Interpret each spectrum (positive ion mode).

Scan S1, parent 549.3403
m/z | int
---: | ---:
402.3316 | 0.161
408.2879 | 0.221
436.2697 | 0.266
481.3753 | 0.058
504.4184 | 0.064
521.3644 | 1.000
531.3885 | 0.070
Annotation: The ion is C32H45N4O4+. This scan alone may not settle the call. Some main peaks are unassigned, so the spectrum may be mixed. Retention time: 438 s.

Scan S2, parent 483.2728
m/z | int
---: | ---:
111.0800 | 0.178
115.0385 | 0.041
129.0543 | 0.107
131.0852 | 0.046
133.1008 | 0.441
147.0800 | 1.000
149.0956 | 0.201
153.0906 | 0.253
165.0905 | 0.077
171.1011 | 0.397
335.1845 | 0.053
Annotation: Tentative composition C29H39O6+. Retention time: 439 s.
Possible structures for C29H38O6 [M+H]+ (probability): C=CCC1OC(c2ccc(CCC)cc2)OC2C(C(O)CO)OC(c3ccc(CCC)cc3)OC12, p=11% | none of these, p=89%
Peak assignments: m/z 335.1845 C19H27O5+ | m/z 171.1011 C9H15O3+ | m/z 165.0905 C10H13O2+ | m/z 153.0906 C9H13O2+ | m/z 149.0956 C10H13O+ | m/z 147.0800 C10H11O+ | m/z 133.1008 C10H13+ | m/z 131.0852 C10H11+ | m/z 129.0543 C6H9O3+ | m/z 115.0385 C5H7O3+ | m/z 111.0800 C7H11O+

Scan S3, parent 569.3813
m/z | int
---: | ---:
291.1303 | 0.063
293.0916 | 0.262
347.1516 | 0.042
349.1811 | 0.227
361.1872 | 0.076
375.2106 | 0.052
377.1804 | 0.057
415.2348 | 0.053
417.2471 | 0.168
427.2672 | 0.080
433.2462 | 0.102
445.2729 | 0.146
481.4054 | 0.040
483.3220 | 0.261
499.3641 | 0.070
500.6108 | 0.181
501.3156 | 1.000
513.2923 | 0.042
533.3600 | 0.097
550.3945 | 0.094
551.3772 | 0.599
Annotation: Tentative composition C35H53O6+. This scan alone may not settle the call. Some main peaks are unassigned, so the spectrum may be mixed. Retention time: 440 s.

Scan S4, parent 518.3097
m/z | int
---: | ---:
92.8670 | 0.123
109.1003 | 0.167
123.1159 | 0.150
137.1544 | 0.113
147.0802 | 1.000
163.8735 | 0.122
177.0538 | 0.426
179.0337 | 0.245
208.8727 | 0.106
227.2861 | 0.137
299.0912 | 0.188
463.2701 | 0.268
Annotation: Small ions: 123.1159 C9H15+, 109.1003 C8H13+. Tentative formulas, best first: C29H44NO7+, score 0.47. Retention time: 440 s.

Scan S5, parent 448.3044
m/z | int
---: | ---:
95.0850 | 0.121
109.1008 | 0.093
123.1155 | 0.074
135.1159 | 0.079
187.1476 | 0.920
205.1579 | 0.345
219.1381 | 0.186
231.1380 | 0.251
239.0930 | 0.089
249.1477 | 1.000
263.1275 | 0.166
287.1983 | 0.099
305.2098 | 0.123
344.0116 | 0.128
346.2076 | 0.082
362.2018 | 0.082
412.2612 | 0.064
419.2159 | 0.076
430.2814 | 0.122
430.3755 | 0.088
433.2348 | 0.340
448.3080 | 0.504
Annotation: Tentative composition C26H42NO5+. Retention time: 440 s.
Peak assignments: m/z 448.3080 C26H42NO5+ precursor | m/z 305.2098 C19H29O3+ | m/z 287.1983 C19H27O2+ | m/z 263.1275 C15H19O4+ | m/z 249.1477 C15H21O3+ | m/z 231.1380 C15H19O2+ | m/z 219.1381 C14H19O2+ | m/z 205.1579 C14H21O+ | m/z 187.1476 C14H19+ | m/z 135.1159 C10H15+ | m/z 123.1155 C9H15+ | m/z 109.1008 C8H13+ | m/z 95.0850 C7H11+

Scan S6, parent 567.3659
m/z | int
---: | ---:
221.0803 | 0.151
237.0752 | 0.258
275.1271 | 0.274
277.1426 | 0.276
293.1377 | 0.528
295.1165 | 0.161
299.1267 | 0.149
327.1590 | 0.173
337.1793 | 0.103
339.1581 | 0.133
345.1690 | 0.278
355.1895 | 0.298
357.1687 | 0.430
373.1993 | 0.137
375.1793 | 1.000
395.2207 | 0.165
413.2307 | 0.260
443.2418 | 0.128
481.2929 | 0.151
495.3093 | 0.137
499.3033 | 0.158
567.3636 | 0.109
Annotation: Ion C35H51O6+, likely [M+H]+ of C35H50O6; structure open. Retention time: 441 s.
Peak assignments: m/z 567.3636 C35H51O6+ precursor | m/z 499.3033 C30H43O6+ (C5H8 lost) | m/z 495.3093 C31H43O5+ (C4H8O lost) | m/z 481.2929 C30H41O5+ (C5H10O lost) | m/z 443.2418 C26H35O6+ | m/z 413.2307 C25H33O5+ | m/z 395.2207 C25H31O4+ | m/z 375.1793 C21H27O6+ | m/z 373.1993 C22H29O5+ | m/z 357.1687 C21H25O5+ | m/z 355.1895 C22H27O4+ | m/z 345.1690 C20H25O5+ | m/z 339.1581 C21H23O4+ | m/z 337.1793 C22H25O3+ | m/z 327.1590 C20H23O4+ | m/z 299.1267 C18H19O4+ | m/z 295.1165 C15H19O6+ | m/z 293.1377 C16H21O5+ | m/z 277.1426 C16H21O4+ | m/z 275.1271 C16H19O4+ | m/z 237.0752 C12H13O5+ | m/z 221.0803 C12H13O4+

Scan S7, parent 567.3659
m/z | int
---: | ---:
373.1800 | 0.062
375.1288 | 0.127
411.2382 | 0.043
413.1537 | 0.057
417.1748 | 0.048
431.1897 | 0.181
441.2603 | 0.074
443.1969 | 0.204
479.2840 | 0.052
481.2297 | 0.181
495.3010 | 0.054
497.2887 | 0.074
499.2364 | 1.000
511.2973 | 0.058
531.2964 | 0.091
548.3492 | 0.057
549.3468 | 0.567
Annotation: The ion is C35H51O6+. This scan alone may not settle the call. Some main peaks are unassigned, so the spectrum may be mixed. Retention time: 442 s.

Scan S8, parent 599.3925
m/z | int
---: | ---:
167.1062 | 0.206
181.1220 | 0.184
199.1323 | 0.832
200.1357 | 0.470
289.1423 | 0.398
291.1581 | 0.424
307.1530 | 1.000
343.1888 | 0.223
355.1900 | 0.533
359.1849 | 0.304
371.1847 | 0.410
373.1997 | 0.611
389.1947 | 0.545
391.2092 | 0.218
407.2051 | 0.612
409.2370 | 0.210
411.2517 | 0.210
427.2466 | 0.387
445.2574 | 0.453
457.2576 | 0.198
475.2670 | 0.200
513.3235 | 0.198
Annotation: Tentative composition C36H55O7+. Retention time: 446 s.
Peak assignments: m/z 475.2670 C27H39O7+ | m/z 457.2576 C27H37O6+ | m/z 445.2574 C26H37O6+ | m/z 427.2466 C26H35O5+ | m/z 411.2517 C26H35O4+ | m/z 409.2370 C26H33O4+ | m/z 407.2051 C22H31O7+ | m/z 391.2092 C22H31O6+ | m/z 389.1947 C22H29O6+ | m/z 373.1997 C22H29O5+ | m/z 371.1847 C22H27O5+ | m/z 359.1849 C21H27O5+ | m/z 355.1900 C22H27O4+ | m/z 343.1888 C21H27O4+ | m/z 307.1530 C17H23O5+ | m/z 291.1581 C17H23O4+ | m/z 289.1423 C17H21O4+ | m/z 199.1323 C11H19O3+ | m/z 181.1220 C11H17O2+ | m/z 167.1062 C10H15O2+

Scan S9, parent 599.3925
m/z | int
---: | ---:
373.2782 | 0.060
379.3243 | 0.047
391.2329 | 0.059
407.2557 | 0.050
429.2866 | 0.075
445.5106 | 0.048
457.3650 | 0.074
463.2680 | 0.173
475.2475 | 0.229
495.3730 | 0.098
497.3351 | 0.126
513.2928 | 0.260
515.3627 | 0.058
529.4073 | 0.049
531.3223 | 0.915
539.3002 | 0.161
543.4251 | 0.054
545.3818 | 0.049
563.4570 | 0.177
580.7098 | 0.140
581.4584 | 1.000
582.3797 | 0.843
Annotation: Tentative composition C36H55O7+. This scan alone may not settle the call. Some main peaks are unassigned, so the spectrum may be mixed. Retention time: 446 s.

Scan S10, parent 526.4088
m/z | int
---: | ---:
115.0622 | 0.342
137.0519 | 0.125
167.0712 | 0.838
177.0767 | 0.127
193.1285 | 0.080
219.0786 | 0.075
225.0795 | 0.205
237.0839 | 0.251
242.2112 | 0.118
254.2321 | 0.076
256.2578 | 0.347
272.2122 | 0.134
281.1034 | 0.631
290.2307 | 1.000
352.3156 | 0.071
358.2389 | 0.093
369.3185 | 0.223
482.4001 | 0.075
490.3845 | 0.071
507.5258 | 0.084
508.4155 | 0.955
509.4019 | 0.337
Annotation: Tentative composition C30H56NO6+. Retention time: 446 s.

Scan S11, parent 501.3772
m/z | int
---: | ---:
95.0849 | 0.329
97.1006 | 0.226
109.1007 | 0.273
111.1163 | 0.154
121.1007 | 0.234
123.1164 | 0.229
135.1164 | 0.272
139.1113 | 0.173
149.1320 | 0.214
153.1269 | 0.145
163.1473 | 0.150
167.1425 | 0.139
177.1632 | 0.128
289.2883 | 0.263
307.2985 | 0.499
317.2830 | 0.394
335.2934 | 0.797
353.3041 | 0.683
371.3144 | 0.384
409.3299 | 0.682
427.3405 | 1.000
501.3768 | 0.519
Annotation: Tentative formulas, best first: C28H53O7+, score 0.82; C29H49N4O3+, score 0.17. If right, neutral C28H52O7, [M+H]+. Assuming C28H53O7+: peaks explained: 427.3405 C25H47O5+, 409.3299 C25H45O4+, 371.3144 C22H43O4+, 353.3041 C22H41O3+, 335.2934 C22H39O2+, 307.2985 C21H39O+, 289.2883 C21H37+, 177.1632 C13H21+, 167.1425 C11H19O+, 163.1473 C12H19+, 153.1269 C10H17O+, 149.1320 C11H17+, 139.1113 C9H15O+, 135.1164 C10H15+, 123.1164 C9H15+, 121.1007 C9H13+, 111.1163 C8H15+, 109.1007 C8H13+, 97.1006 C7H13+, 95.0849 C7H11+. Retention time: 447 s.

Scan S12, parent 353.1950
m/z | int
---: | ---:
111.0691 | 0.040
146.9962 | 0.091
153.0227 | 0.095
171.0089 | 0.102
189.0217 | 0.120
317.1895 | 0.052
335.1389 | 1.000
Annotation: The ion is C19H29O6+. This scan alone may not settle the call. Some main peaks are unassigned, so the spectrum may be mixed. Retention time: 448 s.

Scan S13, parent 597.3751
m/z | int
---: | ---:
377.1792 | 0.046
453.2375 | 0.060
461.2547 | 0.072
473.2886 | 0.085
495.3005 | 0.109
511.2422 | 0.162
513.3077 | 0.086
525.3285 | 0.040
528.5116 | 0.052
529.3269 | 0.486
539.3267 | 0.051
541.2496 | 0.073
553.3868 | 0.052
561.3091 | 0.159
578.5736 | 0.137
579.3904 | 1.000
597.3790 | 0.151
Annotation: The ion is C36H53O7+. This scan alone may not settle the call. Some main peaks are unassigned, so the spectrum may be mixed. Retention time: 449 s.

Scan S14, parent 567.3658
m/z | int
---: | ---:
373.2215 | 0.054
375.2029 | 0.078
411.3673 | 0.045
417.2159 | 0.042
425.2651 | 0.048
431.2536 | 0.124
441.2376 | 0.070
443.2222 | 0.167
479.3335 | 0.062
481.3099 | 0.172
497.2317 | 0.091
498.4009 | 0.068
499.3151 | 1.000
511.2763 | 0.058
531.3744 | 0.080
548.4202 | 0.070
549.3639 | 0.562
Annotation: The ion is C35H51O6+. This scan alone may not settle the call. Some main peaks are unassigned, so the spectrum may be mixed. Retention time: 451 s.

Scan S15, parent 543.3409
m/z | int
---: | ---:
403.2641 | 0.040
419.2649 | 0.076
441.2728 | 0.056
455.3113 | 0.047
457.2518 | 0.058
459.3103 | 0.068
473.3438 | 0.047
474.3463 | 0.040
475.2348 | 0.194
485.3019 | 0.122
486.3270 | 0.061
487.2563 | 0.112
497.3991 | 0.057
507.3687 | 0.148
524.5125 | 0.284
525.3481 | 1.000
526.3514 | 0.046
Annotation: Tentative composition C31H47N2O6+. This scan alone may not settle the call. Some main peaks are unassigned, so the spectrum may be mixed. Retention time: 451 s.

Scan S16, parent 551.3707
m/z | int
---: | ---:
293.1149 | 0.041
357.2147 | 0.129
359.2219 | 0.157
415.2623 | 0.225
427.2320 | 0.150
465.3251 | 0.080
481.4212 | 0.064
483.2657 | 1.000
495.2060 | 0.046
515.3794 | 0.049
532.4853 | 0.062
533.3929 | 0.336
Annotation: Tentative composition C35H51O5+. This scan alone may not settle the call. Some main peaks are unassigned, so the spectrum may be mixed. Retention time: 452 s.

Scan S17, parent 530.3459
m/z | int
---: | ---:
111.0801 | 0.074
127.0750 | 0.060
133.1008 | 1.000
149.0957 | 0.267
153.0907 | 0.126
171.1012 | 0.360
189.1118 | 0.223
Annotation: Ion C31H48NO6+, likely [M+NH4]+ of C31H44O6; structure open. Retention time: 453 s.
Peak assignments: m/z 189.1118 C9H17O4+ | m/z 171.1012 C9H15O3+ | m/z 153.0907 C9H13O2+ | m/z 149.0957 C10H13O+ | m/z 133.1008 C10H13+ | m/z 127.0750 C7H11O2+ | m/z 111.0801 C7H11O+

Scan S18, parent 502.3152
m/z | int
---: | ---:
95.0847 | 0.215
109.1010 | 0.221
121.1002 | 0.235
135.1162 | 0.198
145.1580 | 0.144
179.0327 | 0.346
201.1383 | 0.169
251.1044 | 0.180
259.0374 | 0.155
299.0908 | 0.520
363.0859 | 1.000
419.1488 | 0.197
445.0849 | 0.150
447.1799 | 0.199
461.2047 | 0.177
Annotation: Small ions: 145.1580 C9H21O+, 135.1162 C10H15+, 121.1002 C9H13+, 109.1010 C8H13+, 95.0847 C7H11+. Retention time: 454 s.

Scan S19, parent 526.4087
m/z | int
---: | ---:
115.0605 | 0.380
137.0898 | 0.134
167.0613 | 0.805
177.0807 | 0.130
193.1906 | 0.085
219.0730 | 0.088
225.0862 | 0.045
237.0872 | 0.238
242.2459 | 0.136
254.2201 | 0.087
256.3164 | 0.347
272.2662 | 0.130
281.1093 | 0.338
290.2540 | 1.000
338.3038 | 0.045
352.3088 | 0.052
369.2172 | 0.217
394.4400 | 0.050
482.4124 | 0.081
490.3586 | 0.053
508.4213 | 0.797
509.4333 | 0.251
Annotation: Tentative composition C30H56NO6+. This scan alone may not settle the call. Some main peaks are unassigned, so the spectrum may be mixed. Retention time: 455 s.

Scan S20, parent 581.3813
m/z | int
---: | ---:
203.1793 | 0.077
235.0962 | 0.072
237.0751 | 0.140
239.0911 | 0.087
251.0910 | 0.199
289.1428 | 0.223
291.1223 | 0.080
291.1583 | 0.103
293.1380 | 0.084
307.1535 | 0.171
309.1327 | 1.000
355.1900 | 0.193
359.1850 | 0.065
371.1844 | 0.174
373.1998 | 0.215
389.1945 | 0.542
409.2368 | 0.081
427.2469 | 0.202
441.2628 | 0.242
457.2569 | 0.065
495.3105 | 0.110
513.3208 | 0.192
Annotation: Tentative composition C36H53O6+. Retention time: 455 s.
Peak assignments: m/z 513.3208 C31H45O6+ (C5H8 lost) | m/z 495.3105 C31H43O5+ (C5H10O lost) | m/z 457.2569 C27H37O6+ | m/z 441.2628 C27H37O5+ | m/z 427.2469 C26H35O5+ | m/z 409.2368 C26H33O4+ | m/z 389.1945 C22H29O6+ | m/z 373.1998 C22H29O5+ | m/z 371.1844 C22H27O5+ | m/z 359.1850 C21H27O5+ | m/z 355.1900 C22H27O4+ | m/z 309.1327 C16H21O6+ | m/z 307.1535 C17H23O5+ | m/z 293.1380 C16H21O5+ | m/z 291.1583 C17H23O4+ | m/z 291.1223 C16H19O5+ | m/z 289.1428 C17H21O4+ | m/z 251.0910 C13H15O5+ | m/z 239.0911 C12H15O5+ | m/z 237.0751 C12H13O5+ | m/z 235.0962 C13H15O4+ | m/z 203.1793 C15H23+

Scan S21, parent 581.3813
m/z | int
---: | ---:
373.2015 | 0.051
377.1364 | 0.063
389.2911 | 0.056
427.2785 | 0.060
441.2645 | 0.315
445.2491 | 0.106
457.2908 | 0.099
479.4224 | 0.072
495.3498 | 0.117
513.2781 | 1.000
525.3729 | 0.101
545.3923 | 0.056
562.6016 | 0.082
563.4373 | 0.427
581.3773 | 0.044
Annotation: Tentative composition C36H53O6+. This ion alone may not settle the call. Some main peaks are unassigned, so the spectrum may be mixed. Retention time: 455 s.

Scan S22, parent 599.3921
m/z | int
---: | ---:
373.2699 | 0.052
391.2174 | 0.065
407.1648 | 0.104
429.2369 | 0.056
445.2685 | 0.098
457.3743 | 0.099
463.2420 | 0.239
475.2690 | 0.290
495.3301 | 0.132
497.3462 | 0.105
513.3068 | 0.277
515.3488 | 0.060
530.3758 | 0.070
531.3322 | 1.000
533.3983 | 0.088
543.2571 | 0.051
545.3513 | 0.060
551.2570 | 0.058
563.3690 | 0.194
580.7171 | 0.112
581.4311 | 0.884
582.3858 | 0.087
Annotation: Tentative composition C36H55O7+. Retention time: 456 s.
Peak assignments: m/z 563.3690 C36H51O5+ (2 H2O lost) | m/z 531.3322 C31H47O7+ (C5H8 lost) | m/z 515.3488 C35H47O3+ (CH8O4 lost) | m/z 497.3462 C28H49O7+ | m/z 495.3301 C28H47O7+ | m/z 475.2690 C27H39O7+

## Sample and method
Source given for the study: soil microbial community
MS platform: LTQ Orbitrap Velos Pro
Treatment: dry soil, no rewetting
Method: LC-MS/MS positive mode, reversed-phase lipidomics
Material: arid grassland soil
Time: 0 min after wet-up
Project: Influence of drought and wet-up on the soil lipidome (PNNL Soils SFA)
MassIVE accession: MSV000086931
